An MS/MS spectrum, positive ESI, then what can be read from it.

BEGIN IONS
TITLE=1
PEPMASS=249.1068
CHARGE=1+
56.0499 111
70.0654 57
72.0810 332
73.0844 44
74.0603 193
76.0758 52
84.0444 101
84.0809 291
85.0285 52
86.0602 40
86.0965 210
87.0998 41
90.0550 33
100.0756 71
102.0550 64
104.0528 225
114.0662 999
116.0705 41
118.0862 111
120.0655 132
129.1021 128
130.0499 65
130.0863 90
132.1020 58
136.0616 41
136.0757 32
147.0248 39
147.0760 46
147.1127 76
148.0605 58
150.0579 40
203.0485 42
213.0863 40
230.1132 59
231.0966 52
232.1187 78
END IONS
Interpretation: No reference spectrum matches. Formula: undetermined. Precursor loses C5H7NO3 to 120.0655. Low-mass fragments fit 147.1127 C6H15N2O2+, 132.1020 C6H14NO2+, 130.0863 C6H12NO2+, 130.0499 C5H8NO3+, 129.1021 C6H13N2O+, 120.0655 C4H10NO3+, 118.0862 C5H12NO2+, 114.0662 C4H8N3O+, 102.0550 C4H8NO2+, 100.0756 C5H10NO+, 86.0965 C5H12N+, 85.0285 C4H5O2+, 84.0809 C5H10N+, 84.0444 C4H6NO+, 76.0758 C3H10NO+, 74.0603 C3H8NO+, 72.0810 C4H10N+, 70.0654 C4H8N+, 56.0499 C3H6N+. Elutes at 21 s.

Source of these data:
Source: Homo sapiens
Mass spectrometer: Q Exactive
Study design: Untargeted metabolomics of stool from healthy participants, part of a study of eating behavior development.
Clinical group: healthy
Material: stool
Method: C18 RP-UHPLC, Q Exactive, positive mode
Extract: ethanol-water (9:1)
Project: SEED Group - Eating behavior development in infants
